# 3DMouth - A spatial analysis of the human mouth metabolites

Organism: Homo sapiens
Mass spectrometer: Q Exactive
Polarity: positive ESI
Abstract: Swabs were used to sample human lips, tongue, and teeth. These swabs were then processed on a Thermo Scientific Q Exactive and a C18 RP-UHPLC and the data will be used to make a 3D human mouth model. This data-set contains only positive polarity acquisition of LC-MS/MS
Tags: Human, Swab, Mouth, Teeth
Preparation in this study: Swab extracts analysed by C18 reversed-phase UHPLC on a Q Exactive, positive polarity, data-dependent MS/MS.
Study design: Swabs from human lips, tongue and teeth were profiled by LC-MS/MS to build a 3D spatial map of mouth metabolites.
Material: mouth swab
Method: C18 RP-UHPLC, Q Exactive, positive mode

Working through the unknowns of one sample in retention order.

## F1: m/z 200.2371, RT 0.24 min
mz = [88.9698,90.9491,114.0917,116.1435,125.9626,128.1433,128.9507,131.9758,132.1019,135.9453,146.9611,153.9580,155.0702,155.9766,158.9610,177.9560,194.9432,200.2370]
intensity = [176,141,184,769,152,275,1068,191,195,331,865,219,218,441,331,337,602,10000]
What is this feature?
Best ion formula, uncertain: C13H30N+. This scan alone may not settle the call.

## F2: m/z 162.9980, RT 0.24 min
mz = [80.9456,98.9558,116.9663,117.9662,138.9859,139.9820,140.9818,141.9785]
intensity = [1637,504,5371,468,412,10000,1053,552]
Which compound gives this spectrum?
Likely inorganic or metal-containing ion.

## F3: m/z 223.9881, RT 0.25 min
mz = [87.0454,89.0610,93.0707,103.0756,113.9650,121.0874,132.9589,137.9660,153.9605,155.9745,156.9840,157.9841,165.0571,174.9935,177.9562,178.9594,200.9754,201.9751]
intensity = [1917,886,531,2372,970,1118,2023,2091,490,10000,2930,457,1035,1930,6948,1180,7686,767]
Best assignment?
Likely inorganic or metal-containing ion.

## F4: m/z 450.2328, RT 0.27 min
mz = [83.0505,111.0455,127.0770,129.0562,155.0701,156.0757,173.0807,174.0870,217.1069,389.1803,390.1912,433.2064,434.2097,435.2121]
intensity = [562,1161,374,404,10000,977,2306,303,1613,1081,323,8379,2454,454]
ion = ["C5H7O+","C6H7O2+","","","","","C8H13O4+","","C10H17O5+","C18H29O9+ loss of C2H7NO","","C20H33O10+ loss of NH3","",""]
Which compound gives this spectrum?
Likely 1,4,7,14,17,20-hexaoxacyclohexacosane-8,13,21,26-tetrone, O=C1CCCCC(=O)OCCOCCOC(=O)CCCCC(=O)OCCOCCO1 (C20H32O10, [M+NH4]+). Class: Carboxylic acids and derivatives.
Possible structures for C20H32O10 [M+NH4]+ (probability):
  1,4,7,14,17,20-hexaoxacyclohexacosane-8,13,21,26-tetrone, O=C1CCCCC(=O)OCCOCCOC(=O)CCCCC(=O)OCCOCCO1 0.74
  not listed 0.26

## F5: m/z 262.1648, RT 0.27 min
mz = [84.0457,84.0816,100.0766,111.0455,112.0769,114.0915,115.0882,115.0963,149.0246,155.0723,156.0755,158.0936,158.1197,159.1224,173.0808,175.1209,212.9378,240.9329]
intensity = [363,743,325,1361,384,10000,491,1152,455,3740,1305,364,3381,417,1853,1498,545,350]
ion = ["","C5H10N+","","C6H7O2+","","C6H12NO+","","","","","","","","","C8H13O4+ loss of C4H11NO","","",""]
Which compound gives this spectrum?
Ion C12H24NO5+, likely [M+H]+ of C12H23NO5; structure open.

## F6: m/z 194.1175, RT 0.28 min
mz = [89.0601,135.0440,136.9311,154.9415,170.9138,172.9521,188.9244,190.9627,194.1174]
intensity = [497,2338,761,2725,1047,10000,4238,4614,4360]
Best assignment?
Ion formula C11H16NO2+; adduct and structure open. This scan alone may not settle the call. Much of the strong signal is not assigned to this ion.

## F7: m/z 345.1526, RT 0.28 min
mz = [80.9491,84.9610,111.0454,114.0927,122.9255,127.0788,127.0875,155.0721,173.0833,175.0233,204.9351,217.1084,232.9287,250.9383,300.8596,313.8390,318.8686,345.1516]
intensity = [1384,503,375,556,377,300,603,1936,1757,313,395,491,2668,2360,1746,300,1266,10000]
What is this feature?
Low-mass fragments fit 127.0875 C6H11N2O+, 114.0927 C6H12NO+, 111.0454 C6H7O2+. No confident formula. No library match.

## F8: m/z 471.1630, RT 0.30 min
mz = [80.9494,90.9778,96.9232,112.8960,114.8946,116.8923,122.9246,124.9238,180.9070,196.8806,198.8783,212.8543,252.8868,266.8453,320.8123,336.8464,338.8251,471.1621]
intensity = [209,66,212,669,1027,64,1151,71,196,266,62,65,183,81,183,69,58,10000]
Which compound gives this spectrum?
Best ion formula, uncertain: C20H32KO10+. Another ion of the same compound would help confirm this.

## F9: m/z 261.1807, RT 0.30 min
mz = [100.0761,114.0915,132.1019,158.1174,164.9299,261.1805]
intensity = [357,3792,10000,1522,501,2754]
ion = ["","C6H12NO+","C6H14NO2+","C8H16NO2+","","C12H25N2O4+ precursor"]
Identity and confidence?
Best ion formula, uncertain: C12H25N2O4+.

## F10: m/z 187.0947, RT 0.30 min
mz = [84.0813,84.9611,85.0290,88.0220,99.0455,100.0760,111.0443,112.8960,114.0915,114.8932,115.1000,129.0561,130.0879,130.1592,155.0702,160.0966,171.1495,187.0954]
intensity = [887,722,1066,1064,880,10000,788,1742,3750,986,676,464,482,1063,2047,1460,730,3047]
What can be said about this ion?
Likely inorganic or metal-containing ion. This scan alone may not settle the call.

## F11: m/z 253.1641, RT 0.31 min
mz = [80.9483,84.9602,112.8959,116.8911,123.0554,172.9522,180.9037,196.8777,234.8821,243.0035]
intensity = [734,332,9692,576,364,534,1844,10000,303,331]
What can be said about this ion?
Best ion formula, uncertain: C11H25O6+. This scan alone may not settle the call. Much of the strong signal is not assigned to this ion.

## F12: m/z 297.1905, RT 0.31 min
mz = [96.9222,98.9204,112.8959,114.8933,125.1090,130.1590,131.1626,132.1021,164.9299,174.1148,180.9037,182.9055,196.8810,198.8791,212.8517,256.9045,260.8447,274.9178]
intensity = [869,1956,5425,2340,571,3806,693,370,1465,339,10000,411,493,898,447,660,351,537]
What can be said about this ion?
Best ion formula, uncertain: C13H29O7+. This scan alone may not settle the call. Much of the strong signal is not assigned to this ion.

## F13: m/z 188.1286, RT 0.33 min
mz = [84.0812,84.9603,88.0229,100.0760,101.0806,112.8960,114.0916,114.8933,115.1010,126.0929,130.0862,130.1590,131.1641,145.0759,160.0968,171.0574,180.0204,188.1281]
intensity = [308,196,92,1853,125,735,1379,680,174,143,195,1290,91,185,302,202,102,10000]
ion = ["C5H10N+","","","C5H10NO+ loss of C4H8O2","","","C6H12NO+ loss of C3H6O2","","","C7H12NO+ loss of C2H6O2","C6H12NO2+ loss of C3H6O","","","","C7H14NO3+ loss of C2H4","","","C9H18NO3+ precursor"]
What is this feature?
Best ion formula, uncertain: C9H18NO3+.

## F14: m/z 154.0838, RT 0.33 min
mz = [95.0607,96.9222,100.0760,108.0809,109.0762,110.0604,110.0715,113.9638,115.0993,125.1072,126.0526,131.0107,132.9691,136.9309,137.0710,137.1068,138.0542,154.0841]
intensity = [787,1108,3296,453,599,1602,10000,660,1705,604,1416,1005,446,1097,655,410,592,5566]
ion = ["","","C5H10NO+ loss of CH3NaO","","","","","","","","C4H9NNaO2+ loss of C2H4","","","","","","","C6H13NNaO2+ precursor"]
What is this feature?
Best ion formula, uncertain: C6H13NNaO2+.

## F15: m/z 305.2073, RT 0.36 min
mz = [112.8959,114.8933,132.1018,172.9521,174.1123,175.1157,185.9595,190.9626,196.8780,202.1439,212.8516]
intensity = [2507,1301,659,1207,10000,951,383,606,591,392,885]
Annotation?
Candidate ion formulas, none certain: C14H29N2O5+, score 0.13. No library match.

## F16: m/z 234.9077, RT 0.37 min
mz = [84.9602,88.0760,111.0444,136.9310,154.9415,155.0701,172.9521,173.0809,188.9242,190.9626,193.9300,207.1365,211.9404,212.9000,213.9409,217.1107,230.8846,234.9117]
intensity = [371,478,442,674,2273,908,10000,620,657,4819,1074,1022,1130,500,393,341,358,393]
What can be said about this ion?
Likely iron adduct ion: FeC5H4O5Cl+.

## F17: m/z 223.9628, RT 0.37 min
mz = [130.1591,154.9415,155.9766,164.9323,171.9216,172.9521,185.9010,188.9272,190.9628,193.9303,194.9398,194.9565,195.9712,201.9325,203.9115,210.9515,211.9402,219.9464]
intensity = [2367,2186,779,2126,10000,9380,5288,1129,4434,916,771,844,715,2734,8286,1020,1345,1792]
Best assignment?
Likely inorganic or metal-containing ion.

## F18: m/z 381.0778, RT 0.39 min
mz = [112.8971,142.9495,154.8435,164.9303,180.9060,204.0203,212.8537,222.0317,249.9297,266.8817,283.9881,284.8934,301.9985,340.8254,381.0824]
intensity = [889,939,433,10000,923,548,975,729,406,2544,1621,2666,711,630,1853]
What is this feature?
Likely inorganic or metal-containing ion. This scan alone may not settle the call.

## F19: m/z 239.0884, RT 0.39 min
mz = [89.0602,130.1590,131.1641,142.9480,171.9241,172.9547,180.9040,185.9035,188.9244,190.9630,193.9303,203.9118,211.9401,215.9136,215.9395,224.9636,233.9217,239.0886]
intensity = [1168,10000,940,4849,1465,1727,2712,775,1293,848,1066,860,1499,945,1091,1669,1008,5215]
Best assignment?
Best ion formula, uncertain: C10H16NaO5+. Another ion of the same compound would help confirm this. Much of the strong signal is not assigned to this ion.

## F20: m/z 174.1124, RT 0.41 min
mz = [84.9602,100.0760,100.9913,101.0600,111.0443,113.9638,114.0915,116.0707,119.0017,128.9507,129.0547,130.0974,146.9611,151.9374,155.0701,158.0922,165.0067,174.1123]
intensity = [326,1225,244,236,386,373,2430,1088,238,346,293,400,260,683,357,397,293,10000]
ion = ["","C5H10NO+ loss of C3H6O2","","C5H9O2+ loss of C3H7NO","C6H7O2+ loss of C2H9NO","","C6H12NO+ loss of C2H4O2","C5H10NO2+ loss of C3H6O","","","C6H9O3+ loss of C2H7N","","","","","","","C8H16NO3+ precursor"]
What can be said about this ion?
Ion C8H16NO3+, likely [M+H]+ of C8H15NO3; structure open.

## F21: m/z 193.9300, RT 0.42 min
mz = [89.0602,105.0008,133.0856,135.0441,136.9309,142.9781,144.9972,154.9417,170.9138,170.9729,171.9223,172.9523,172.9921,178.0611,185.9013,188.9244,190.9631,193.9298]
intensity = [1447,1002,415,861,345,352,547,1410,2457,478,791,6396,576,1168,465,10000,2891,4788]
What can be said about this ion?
Likely iron adduct ion: FeC3H5NO3Cl+.

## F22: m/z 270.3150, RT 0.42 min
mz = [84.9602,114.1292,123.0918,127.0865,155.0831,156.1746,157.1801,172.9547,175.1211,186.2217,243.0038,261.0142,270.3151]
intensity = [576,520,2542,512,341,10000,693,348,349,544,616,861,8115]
ion = ["","C7H16N+","","","","C10H22N+","","","","C12H28N+ loss of C6H12","","","C18H40N+ precursor"]
What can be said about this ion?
Best ion formula, uncertain: C18H40N+.
Possible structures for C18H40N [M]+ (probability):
  dihexyl(dipropyl)azanium, CCCCCC[N+](CCC)(CCC)CCCCCC 0.27
  not listed 0.73

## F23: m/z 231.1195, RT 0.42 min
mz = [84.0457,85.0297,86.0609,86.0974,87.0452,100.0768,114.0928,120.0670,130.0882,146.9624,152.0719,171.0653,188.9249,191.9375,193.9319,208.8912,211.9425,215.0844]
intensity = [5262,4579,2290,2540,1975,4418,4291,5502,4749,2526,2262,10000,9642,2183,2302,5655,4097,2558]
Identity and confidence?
Low-mass fragments fit 114.0928 C6H12NO+. No confident formula. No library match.

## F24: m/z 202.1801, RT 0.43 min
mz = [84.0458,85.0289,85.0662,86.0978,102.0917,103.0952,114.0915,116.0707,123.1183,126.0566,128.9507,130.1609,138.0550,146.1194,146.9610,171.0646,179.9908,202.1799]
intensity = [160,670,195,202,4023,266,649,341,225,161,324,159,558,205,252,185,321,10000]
ion = ["","C4H5O2+","C5H9O+","C5H12N+","C5H12NO+","","C6H12NO+ loss of C5H12O","C5H10NO2+ loss of C6H14","C9H15+ loss of C2H9NO2","","","","","","","","","C11H24NO2+ precursor"]
Annotation?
Ion C11H24NO2+, likely [M+H]+ of C11H23NO2; structure open. This scan alone may not settle the call.
Possible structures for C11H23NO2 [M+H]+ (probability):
  4-Hydroxy-1-(2-hydroxyethyl)-2,2,6,6-tetramethylpiperidine, CC1(C)CC(O)CC(C)(C)N1CCO 0.19
  not listed 0.81

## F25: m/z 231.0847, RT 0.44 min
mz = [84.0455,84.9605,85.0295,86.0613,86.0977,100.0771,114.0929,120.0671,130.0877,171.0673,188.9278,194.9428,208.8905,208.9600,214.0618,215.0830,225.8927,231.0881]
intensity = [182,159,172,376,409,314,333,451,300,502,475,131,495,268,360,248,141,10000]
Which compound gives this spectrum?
Low-mass fragments fit 100.0771 C5H10NO+, 86.0613 C4H8NO+, 84.0455 C4H6NO+. No confident formula. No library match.
